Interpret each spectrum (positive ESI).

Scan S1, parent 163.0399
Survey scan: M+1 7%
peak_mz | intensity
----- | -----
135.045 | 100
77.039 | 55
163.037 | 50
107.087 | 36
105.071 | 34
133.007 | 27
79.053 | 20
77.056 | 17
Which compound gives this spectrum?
Ion formula probably C9H7O3+. Estimated probability 0.76. Observed at 28.9 min. Energy setting: 15.
Peaks: 77.039 = C6H5+; 79.053 = C6H7+; 135.045 = C8H7O2+; 163.037 = C9H7O3+ (precursor)
Ranked candidates for C9H6O3 [M+H]+: 4-Methylphthalic anhydride, Cc1ccc2c(c1)C(=O)OC2=O (11%); 5-(furan-2-yl)furan-3-carbaldehyde, O=Cc1coc(-c2ccco2)c1 (3%); Benzene-1,3,5-tricarbaldehyde, O=Cc1cc(C=O)cc(C=O)c1 (3%); none of these (83%)

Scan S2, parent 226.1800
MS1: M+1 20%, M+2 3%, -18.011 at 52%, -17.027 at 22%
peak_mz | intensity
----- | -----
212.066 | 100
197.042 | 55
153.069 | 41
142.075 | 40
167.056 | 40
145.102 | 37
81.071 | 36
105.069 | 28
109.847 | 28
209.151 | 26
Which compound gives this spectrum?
Ion formula probably C13H24NO2+. Some main peaks are unassigned, so the spectrum may be mixed. Observed at 28.9 min. Energy setting: 15.

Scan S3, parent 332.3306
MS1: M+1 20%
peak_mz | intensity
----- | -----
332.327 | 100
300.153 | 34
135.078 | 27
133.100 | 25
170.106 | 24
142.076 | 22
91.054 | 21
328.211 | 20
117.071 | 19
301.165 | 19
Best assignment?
Ion formula probably C23H42N+. A better scan would help confirm this. Some main peaks are unassigned, so the spectrum may be mixed. Observed at 29.2 min. Energy setting: 15.

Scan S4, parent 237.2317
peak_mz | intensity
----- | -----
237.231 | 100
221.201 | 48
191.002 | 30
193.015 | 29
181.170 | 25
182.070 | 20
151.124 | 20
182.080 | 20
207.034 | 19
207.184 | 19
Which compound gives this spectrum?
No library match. Formula: undetermined. Precursor loses C4H8 to 181.170. Low-mass fragments fit 151.124 C9H15N2+. The spectrum may be mixed. Observed at 29.1 min. Energy setting: 15.

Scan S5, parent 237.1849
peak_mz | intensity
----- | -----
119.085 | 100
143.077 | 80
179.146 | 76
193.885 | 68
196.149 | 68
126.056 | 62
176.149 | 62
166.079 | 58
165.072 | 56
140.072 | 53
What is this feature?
Ion formula probably C15H25O2+. Some main peaks are unassigned, so the spectrum may be mixed. The spectrum may be mixed. Observed at 28.9 min. Energy setting: 15.

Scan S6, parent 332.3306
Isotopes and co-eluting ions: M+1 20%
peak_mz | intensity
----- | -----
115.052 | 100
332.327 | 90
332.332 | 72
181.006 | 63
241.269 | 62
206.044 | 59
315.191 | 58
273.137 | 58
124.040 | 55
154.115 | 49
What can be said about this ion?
Ion formula probably C23H42N+. A better scan would help confirm this. Some main peaks are unassigned, so the spectrum may be mixed. Observed at 29.2 min. Energy setting: 15.

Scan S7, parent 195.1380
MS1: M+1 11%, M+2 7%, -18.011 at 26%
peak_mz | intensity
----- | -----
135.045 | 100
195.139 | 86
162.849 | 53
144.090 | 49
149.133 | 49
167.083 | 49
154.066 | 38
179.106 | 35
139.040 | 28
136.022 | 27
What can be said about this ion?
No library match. Formula: undetermined. Precursor loses CH2O2 to 149.133. Low-mass fragments fit 149.133 C11H17+. Observed at 29.1 min. Energy setting: 15.

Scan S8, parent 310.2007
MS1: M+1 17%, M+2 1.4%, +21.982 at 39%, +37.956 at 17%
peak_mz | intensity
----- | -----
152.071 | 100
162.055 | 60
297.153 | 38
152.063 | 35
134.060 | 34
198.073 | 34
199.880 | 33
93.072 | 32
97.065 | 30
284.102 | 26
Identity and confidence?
Ion formula probably C17H28NO4+. Estimated probability 0.59. Observed at 28.7 min. Energy setting: 15.
Peaks: 97.065 = C6H9O+; 134.060 = C8H8NO+; 152.071 = C8H10NO2+; 162.055 = C9H8NO2+; 198.073 = C9H12NO4+

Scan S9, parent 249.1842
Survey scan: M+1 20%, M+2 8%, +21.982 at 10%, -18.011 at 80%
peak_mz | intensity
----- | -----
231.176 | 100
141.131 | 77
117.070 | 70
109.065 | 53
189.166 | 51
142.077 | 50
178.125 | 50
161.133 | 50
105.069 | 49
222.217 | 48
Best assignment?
Ion formula probably C16H25O2+. Some main peaks are unassigned, so the spectrum may be mixed. Observed at 29.0 min. Energy setting: 15.

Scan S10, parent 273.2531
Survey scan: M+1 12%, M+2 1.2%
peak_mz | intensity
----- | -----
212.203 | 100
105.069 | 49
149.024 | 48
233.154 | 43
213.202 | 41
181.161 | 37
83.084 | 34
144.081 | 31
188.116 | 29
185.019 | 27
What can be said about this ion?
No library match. Formula: undetermined. Low-mass fragments fit 83.084 C6H11+. Observed at 29.1 min. Energy setting: 15.

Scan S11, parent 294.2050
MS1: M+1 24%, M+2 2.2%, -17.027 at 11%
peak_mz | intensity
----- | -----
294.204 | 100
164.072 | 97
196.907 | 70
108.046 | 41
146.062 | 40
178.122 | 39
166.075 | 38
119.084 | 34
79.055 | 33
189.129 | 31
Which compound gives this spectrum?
Ion formula probably C17H28NO3+. A better scan would help confirm this. Some main peaks are unassigned, so the spectrum may be mixed. Observed at 28.9 min. Energy setting: 15.

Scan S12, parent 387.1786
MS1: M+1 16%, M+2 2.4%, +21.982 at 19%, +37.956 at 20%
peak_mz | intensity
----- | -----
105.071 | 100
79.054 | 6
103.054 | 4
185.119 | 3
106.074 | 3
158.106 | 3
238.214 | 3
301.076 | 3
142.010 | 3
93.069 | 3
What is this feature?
[M+H]+ of C22H26O6; best candidate, uncertain: Cc1ccc(C2OC3COC(c4ccc(C)cc4)OC3C(C(O)CO)O2)cc1. A better scan would help confirm this. Estimated probability 0.54. Observed at 29.1 min. Energy setting: 15.
Peaks: 79.054 = C6H7+; 105.071 = C8H9+
Ranked candidates for C22H26O6 [M+H]+: Cc1ccc(C2OC3COC(c4ccc(C)cc4)OC3C(C(O)CO)O2)cc1 (54%); none of these (46%)

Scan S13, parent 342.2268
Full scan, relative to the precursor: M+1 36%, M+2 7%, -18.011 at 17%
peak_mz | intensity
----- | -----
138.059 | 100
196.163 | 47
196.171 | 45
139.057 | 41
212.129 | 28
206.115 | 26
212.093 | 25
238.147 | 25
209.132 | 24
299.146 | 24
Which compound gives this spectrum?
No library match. Formula: undetermined. Precursor loses C6H10O4 to 196.171. Observed at 28.8 min. Energy setting: 15.

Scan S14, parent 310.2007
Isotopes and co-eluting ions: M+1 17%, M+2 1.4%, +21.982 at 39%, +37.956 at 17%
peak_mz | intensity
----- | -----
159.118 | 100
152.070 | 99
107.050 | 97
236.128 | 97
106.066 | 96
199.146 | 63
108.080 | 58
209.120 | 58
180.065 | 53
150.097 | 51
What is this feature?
Ion formula probably C17H28NO4+. Estimated probability 0.85. Observed at 28.7 min. Energy setting: 15.
Peaks: 106.066 = C7H8N+; 107.050 = C7H7O+; 108.080 = C7H10N+; 152.070 = C8H10NO2+; 159.118 = C12H15+; 180.065 = C9H10NO3+; 199.146 = C15H19+; 236.128 = C13H18NO3+

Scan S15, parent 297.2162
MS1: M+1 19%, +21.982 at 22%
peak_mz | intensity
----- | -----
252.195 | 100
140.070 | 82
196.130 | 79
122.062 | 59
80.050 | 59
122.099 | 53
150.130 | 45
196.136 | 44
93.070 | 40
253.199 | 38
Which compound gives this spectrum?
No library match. Formula candidates: C16H29N2O3+, score 0.32. Precursor loses CH3NO to 252.195. Low-mass fragments fit 93.070 C7H9+, 80.050 C5H6N+. Observed at 29.2 min. Energy setting: 15.

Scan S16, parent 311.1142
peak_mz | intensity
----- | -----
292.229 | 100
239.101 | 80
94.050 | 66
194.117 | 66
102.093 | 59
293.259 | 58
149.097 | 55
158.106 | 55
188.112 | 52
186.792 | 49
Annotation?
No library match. Formula: undetermined. The spectrum may be mixed. Observed at 28.9 min. Energy setting: 15.

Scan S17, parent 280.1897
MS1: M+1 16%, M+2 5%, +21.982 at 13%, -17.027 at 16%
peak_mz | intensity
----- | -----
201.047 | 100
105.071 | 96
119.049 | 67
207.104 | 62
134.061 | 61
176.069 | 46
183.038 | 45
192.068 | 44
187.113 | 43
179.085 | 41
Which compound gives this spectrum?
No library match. Formula: undetermined. Observed at 29.0 min. Energy setting: 15.

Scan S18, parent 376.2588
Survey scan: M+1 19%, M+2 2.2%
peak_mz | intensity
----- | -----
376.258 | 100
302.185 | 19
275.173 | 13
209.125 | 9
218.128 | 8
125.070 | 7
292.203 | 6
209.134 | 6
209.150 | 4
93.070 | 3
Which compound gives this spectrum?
[M+H]+ of C21H33N3O3; best candidate, uncertain: CC(C)(C)C(=O)Nc1cc(NC(=O)C(C)(C)C)cc(NC(=O)C(C)(C)C)c1. Class: Benzene and substituted derivatives. Estimated probability 0.64. Observed at 29.0 min. Energy setting: 15.
Peaks: 93.070 = C7H9+; 125.070 = C6H9N2O+; 209.125 = C11H17N2O2+; 218.128 = C12H16N3O+; 275.173 = C16H23N2O2+; 302.185 = C17H24N3O2+; 376.258 = C21H34N3O3+ (precursor)
Ranked candidates for C21H33N3O3 [M+H]+: CC(C)(C)C(=O)Nc1cc(NC(=O)C(C)(C)C)cc(NC(=O)C(C)(C)C)c1 (64%); none of these (36%)

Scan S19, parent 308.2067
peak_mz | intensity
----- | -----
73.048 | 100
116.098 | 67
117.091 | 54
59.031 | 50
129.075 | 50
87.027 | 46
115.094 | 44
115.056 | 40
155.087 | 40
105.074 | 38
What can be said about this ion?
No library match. Formula: undetermined. Observed at 29.1 min. Energy setting: 15.

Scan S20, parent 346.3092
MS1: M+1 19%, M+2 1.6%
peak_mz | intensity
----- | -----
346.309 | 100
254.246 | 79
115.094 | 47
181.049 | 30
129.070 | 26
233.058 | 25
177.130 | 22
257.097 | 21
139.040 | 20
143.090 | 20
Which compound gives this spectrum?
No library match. Formula: undetermined. Observed at 28.9 min. Energy setting: 15.

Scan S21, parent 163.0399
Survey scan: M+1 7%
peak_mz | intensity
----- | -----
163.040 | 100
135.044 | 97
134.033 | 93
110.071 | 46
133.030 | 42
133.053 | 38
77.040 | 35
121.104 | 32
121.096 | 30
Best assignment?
Ion formula probably C9H7O3+. A better scan would help confirm this. Observed at 28.9 min. Energy setting: 15.

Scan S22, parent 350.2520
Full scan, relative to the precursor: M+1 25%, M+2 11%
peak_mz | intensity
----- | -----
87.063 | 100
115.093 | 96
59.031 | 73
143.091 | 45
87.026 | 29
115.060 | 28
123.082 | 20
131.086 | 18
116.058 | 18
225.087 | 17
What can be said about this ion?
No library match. Formula: undetermined. Low-mass fragments fit 123.082 C8H11O+. Observed at 29.1 min. Energy setting: 15.

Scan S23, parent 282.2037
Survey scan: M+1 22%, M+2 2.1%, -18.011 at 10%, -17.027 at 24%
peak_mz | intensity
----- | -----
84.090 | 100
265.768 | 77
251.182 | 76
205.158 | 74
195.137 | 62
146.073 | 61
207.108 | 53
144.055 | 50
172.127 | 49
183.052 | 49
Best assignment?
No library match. Formula: undetermined. Observed at 28.9 min. Energy setting: 15.

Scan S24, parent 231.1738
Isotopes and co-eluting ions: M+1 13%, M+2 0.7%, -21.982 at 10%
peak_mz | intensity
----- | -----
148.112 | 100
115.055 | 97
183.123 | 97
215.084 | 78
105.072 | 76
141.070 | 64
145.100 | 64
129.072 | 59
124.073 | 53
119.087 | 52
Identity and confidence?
Ion formula probably C16H23O+. Another ion of the same compound would help confirm this. Some main peaks are unassigned, so the spectrum may be mixed. Observed at 29.0 min. Energy setting: 15.

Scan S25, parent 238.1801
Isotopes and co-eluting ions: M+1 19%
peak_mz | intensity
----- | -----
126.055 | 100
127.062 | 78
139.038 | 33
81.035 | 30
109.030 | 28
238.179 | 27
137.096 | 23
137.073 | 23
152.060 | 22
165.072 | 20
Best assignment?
Ion formula probably C14H24NO2+. Some main peaks are unassigned, so the spectrum may be mixed. Observed at 28.9 min. Energy setting: 15.

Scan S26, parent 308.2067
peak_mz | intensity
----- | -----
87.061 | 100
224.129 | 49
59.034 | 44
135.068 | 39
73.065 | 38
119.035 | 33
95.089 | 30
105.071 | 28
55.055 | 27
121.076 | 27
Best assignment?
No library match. Formula: undetermined. Low-mass fragments fit 55.055 C4H7+. Observed at 29.1 min. Energy setting: 15.

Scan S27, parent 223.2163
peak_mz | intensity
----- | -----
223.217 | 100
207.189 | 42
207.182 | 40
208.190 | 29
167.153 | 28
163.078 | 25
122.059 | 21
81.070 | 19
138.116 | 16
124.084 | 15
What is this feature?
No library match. Formula: undetermined. Precursor loses C4H8 to 167.153. The spectrum may be mixed. Observed at 28.8 min. Energy setting: 15.

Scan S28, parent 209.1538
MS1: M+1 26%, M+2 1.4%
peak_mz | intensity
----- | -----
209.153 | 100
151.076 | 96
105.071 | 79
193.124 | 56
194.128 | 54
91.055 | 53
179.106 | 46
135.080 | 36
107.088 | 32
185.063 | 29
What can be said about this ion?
Ion formula probably C13H21O2+. Estimated probability 0.86. Observed at 29.1 min. Energy setting: 15.
Peaks: 91.055 = C7H7+; 105.071 = C8H9+; 135.080 = C9H11O+; 151.076 = C9H11O2+; 179.106 = C11H15O2+; 209.153 = C13H21O2+ (precursor)

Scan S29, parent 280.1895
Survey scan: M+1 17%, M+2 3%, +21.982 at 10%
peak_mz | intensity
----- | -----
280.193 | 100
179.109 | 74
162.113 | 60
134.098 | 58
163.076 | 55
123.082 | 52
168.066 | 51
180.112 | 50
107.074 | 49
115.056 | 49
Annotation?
Ion formula probably C16H26NO3+. Observed at 28.8 min. Energy setting: 15.

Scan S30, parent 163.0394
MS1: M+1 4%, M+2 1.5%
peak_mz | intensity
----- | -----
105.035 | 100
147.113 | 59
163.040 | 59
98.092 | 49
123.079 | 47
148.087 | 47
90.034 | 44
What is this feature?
Ion formula probably C9H7O3+. A better scan would help confirm this. Some main peaks are unassigned, so the spectrum may be mixed. Observed at 29.1 min. Energy setting: 15.

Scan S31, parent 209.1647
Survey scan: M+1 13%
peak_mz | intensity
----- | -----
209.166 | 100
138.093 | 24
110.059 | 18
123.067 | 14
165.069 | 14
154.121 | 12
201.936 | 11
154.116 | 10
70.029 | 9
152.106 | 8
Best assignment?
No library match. Formula: undetermined. Low-mass fragments fit 70.029 C3H4NO+. Observed at 28.8 min. Energy setting: 15.

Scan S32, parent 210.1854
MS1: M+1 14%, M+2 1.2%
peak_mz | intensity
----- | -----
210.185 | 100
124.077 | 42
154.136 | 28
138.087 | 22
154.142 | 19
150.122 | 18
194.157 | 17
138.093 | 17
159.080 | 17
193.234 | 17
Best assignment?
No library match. Formula: undetermined. Low-mass fragments fit 124.077 C7H10NO+. Observed at 28.8 min. Energy setting: 15.

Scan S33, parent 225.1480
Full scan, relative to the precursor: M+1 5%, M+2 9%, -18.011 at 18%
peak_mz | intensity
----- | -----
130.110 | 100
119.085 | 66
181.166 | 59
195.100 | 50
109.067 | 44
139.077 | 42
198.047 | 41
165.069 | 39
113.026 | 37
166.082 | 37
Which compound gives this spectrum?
Ion formula probably C13H21O3+. The call may need more than this one scan. Some main peaks are unassigned, so the spectrum may be mixed. Observed at 28.9 min. Energy setting: 15.

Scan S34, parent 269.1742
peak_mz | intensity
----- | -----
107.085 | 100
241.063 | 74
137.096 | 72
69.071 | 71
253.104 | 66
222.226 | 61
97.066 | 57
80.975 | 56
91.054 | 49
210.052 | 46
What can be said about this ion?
Ion formula probably C15H25O4+. Some main peaks are unassigned, so the spectrum may be mixed. The spectrum may be mixed. Observed at 29.2 min. Energy setting: 15.

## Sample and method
Instrument: Waters SYNAPT G2-S
